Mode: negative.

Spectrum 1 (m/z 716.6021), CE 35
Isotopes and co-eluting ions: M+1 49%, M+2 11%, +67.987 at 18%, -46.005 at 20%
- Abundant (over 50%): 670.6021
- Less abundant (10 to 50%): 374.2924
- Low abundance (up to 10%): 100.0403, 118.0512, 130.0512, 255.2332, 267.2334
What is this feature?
Ion formula probably C41H82NO8-. Elutes at 8.7 min.
Fragment ions: 118.0512: C4H8NO3- | 130.0512: C5H8NO3- | 267.2334: C17H31O2- | 374.2924: C20H40NO5- | 670.6021: C40H80NO6- (CH2O2 lost)

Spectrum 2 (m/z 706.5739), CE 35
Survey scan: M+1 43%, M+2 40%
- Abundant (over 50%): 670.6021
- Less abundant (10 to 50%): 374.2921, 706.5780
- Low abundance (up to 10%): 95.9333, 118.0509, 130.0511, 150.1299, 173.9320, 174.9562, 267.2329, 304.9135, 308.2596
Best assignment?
A weak lead: Cer 40:0;O5, C40H81NO6, [M+Cl]-. This ion alone may not settle the call. Elutes at 8.7 min.
Fragment ions: 118.0509: C4H8NO3- | 130.0511: C5H8NO3- | 267.2329: C17H31O2- | 374.2921: C20H40NO5- | 670.6021: C40H80NO6- (HCl lost) | 706.5780: precursor

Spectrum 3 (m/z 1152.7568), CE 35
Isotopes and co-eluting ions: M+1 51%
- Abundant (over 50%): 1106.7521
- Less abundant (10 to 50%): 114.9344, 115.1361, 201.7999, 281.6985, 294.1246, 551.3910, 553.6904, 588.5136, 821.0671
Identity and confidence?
Ion formula C59H110NO20-; adduct and structure open. A better scan would help confirm this. Some main peaks are unassigned, so the spectrum may be mixed. Elutes at 8.7 min.

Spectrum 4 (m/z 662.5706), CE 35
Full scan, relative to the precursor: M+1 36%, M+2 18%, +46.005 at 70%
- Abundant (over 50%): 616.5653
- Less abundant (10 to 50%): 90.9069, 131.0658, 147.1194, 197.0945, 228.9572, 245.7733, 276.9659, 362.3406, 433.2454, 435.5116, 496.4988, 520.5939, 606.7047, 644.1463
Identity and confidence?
Ion formula probably C41H76NO5-. A better scan would help confirm this. Elutes at 8.8 min.

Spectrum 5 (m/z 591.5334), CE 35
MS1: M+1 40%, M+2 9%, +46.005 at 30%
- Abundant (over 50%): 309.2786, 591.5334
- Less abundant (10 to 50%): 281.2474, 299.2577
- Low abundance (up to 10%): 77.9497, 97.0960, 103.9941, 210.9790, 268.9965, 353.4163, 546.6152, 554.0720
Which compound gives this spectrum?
Ion C38H71O4-, likely [M-H]- of C38H72O4; structure open. Elutes at 8.8 min.
Possible structures for C38H72O4 [M-H]- (probability): 12-[(Z)-icos-11-enoyl]oxyoctadecanoic acid, CCCCCCCCC=CCCCCCCCCCC(=O)OC(CCCCCC)CCCCCCCCCCC(=O)O (0.04) | 9-[(Z)-icos-11-enoyl]oxyoctadecanoic acid, CCCCCCCCC=CCCCCCCCCCC(=O)OC(CCCCCCCCC)CCCCCCCC(=O)O (0.03) | 11-[(Z)-icos-11-enoyl]oxyoctadecanoic acid, CCCCCCCCC=CCCCCCCCCCC(=O)OC(CCCCCCC)CCCCCCCCCC(=O)O (0.03) | something else (0.90)
Fragment ions: 281.2474: C18H33O2- | 299.2577: C18H35O3- | 309.2786: C20H37O2- | 591.5334: precursor

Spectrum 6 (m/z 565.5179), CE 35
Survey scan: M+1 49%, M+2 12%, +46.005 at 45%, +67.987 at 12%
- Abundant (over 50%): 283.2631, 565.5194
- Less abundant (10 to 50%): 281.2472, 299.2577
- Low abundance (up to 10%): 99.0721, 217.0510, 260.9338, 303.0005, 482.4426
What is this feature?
[M-H]- of C36H70O4; a weak lead is CCCCCCCCCCCCCCCCCC(=O)OC(CCCCC)CCCCCCCCCCCC(=O)O or something close to it. Likely class: Fatty Acyls. Elutes at 8.8 min.
Fragment ions: 281.2472: C18H33O2- | 283.2631: C18H35O2- | 299.2577: C18H35O3- | 565.5194: precursor

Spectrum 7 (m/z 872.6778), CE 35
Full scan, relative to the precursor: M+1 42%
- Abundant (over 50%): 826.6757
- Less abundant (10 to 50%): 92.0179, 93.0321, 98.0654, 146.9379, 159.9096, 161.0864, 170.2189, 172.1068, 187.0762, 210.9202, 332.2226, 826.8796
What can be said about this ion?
Ion formula probably C49H94NO11-. A better scan would help confirm this. Some main peaks are unassigned, so the spectrum may be mixed. Elutes at 8.8 min.

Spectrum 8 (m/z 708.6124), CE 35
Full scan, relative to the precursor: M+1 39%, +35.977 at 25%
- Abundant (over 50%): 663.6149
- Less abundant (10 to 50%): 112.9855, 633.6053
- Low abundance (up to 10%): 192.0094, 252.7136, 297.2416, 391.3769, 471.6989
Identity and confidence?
A weak lead: Cer 42:2;O3, C42H81NO4, [M+HCOO]-. A better scan would help confirm this. Elutes at 8.8 min.
Fragment ions: 297.2416: C18H33O3-

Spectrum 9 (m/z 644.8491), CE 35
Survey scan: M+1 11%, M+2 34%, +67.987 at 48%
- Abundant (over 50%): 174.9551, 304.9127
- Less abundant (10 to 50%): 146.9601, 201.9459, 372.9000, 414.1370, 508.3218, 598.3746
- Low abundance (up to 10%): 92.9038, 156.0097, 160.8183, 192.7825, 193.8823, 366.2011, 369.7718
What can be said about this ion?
Likely inorganic or metal-containing ion. Elutes at 8.8 min.

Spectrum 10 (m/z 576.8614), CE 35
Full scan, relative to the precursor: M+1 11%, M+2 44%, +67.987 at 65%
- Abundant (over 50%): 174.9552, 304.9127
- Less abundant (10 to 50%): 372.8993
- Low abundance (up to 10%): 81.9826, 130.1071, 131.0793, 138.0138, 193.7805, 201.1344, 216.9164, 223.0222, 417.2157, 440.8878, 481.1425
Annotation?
Likely inorganic or metal-containing ion. Elutes at 8.8 min.

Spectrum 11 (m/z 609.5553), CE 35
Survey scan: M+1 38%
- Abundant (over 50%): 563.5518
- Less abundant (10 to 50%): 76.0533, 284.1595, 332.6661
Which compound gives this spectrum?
Ion formula probably C37H73N2O4-. Elutes at 8.9 min.
Fragment ions: 563.5518: C36H71N2O2- (CH2O2 lost)

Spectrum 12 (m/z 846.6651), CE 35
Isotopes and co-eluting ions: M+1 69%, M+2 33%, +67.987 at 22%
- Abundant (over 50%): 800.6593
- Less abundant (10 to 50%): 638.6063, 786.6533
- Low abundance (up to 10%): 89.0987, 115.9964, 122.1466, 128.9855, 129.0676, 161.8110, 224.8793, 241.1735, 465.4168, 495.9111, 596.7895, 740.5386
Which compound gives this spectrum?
Ion formula probably C47H92NO11-. A better scan would help confirm this. Elutes at 8.9 min.
Fragment ions: 638.6063: C40H80NO4- | 800.6593: C46H90NO9- (CH2O2 lost)

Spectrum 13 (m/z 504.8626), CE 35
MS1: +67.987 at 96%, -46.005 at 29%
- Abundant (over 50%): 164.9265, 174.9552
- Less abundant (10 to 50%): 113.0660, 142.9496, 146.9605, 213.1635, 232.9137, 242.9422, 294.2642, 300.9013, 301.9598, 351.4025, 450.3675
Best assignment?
Likely inorganic or metal-containing ion. Elutes at 8.9 min.

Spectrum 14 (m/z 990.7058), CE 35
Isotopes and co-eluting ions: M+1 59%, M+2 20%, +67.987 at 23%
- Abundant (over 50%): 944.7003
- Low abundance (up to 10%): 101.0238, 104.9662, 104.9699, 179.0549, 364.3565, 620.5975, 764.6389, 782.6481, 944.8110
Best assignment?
Ion formula probably C53H100NO15-. A better scan would help confirm this. Elutes at 8.9 min.
Fragment ions: 620.5975: C40H78NO3- | 944.7003: C52H98NO13- (CH2O2 lost)

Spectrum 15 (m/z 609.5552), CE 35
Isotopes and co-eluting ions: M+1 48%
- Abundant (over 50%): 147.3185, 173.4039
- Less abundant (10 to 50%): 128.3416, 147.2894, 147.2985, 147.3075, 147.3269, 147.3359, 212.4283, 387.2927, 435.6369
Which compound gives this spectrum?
Ion formula probably C37H73N2O4-. A better scan would help confirm this. Some main peaks are unassigned, so the spectrum may be mixed. Elutes at 8.9 min.

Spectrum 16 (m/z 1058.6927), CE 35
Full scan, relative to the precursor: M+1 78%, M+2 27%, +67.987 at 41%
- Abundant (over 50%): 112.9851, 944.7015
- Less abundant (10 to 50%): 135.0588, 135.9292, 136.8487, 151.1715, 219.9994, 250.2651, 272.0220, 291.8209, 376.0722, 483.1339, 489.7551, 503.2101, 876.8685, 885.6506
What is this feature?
Ion formula probably C54H101NNaO17-. This ion alone may not settle the call. Elutes at 8.9 min.
Fragment ions: 112.9851: C2H2NaO4- | 272.0220: C4H11NNaO11-

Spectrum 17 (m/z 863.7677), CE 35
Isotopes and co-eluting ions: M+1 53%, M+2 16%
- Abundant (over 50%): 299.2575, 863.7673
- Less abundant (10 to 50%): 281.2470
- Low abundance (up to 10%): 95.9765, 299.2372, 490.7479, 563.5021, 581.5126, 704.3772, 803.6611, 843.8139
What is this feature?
Ion formula probably C54H103O7-. Elutes at 9.0 min.
Possible structures for C54H104O7 [M-H]- (probability): CCCCCCC(O)CCCCCCCCCCC(=O)OC(CCCCCC)CCCCCCCCCCC(=O)OC(CCCCCC)CCCCCCCCCCC(=O)O (0.26) | something else (0.74)
Fragment ions: 281.2470: C18H33O2- | 299.2575: C18H35O3- | 563.5021: C36H67O4- | 581.5126: C36H69O5- | 863.7673: precursor

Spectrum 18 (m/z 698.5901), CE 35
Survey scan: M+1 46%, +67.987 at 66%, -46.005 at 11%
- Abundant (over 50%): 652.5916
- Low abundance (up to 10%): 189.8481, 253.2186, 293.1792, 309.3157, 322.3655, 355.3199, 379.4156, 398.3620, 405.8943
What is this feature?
Ion formula C41H80NO7-; adduct and structure open. A better scan would help confirm this. Elutes at 9.0 min.
Fragment ions: 253.2186: C16H29O2- | 309.3157: C21H41O- | 355.3199: C22H43O3- | 398.3620: C24H48NO3- | 652.5916: C40H78NO5- (CH2O2 lost)

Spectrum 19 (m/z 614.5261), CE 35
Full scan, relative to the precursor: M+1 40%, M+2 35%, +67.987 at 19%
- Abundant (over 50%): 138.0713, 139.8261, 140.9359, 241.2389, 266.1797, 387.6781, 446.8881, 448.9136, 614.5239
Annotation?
Likely inorganic or metal-containing ion. Elutes at 9.0 min.

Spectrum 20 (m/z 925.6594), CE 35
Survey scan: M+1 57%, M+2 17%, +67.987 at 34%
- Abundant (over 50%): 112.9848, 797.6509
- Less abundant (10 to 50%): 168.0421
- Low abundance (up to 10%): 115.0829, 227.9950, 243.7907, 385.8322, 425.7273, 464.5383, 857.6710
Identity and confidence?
Ion formula probably C49H95N2NaO10P-. This ion alone may not settle the call. Elutes at 9.0 min.
Fragment ions: 112.9848: C2H2NaO4-

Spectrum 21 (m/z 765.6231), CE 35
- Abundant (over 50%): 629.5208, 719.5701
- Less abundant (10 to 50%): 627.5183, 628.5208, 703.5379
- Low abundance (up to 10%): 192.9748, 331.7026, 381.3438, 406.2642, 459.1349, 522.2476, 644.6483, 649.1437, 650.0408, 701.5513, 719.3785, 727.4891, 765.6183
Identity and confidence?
Ion formula probably C46H85O8-. This ion alone may not settle the call. Some main peaks are unassigned, so the spectrum may be mixed. The spectrum may be mixed. Elutes at 9.0 min.

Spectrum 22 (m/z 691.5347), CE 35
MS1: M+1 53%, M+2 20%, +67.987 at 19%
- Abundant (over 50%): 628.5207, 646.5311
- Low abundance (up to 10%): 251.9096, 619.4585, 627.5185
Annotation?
Likely inorganic or metal-containing ion. A better scan would help confirm this. Elutes at 9.0 min.

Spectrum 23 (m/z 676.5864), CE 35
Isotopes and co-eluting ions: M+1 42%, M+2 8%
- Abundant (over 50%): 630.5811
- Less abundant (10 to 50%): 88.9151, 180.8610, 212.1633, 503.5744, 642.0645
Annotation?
Ion formula probably C42H78NO5-. Elutes at 9.0 min.
Fragment ions: 212.1633: C12H22NO2- | 630.5811: C41H76NO3- (CH2O2 lost)

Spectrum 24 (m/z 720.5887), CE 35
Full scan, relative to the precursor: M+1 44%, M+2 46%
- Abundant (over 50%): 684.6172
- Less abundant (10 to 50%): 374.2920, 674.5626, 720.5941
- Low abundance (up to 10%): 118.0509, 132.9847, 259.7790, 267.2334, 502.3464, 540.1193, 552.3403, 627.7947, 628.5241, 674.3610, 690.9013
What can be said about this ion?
A weak lead: Cer 41:0;O5, C41H83NO6, [M+Cl]-. Elutes at 9.1 min.
Fragment ions: 118.0509: C4H8NO3- | 267.2334: C17H31O2- | 374.2920: C20H40NO5- | 684.6172: C41H82NO6- (HCl lost) | 720.5941: precursor

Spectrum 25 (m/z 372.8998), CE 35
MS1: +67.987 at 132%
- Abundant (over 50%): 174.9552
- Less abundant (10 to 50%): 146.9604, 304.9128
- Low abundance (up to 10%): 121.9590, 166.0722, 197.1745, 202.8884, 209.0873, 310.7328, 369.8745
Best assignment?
Likely inorganic or metal-containing ion. Elutes at 9.1 min.

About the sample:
Organism: Homo sapiens
Instrument: Obitrap ID-X Tribrid
Decomposition stage: Skeletonised
Time: 790 days post-mortem
Clinical group: deceased body donor
Method: HILIC, negative ESI, metabolomics
Material: tibial bone
Title: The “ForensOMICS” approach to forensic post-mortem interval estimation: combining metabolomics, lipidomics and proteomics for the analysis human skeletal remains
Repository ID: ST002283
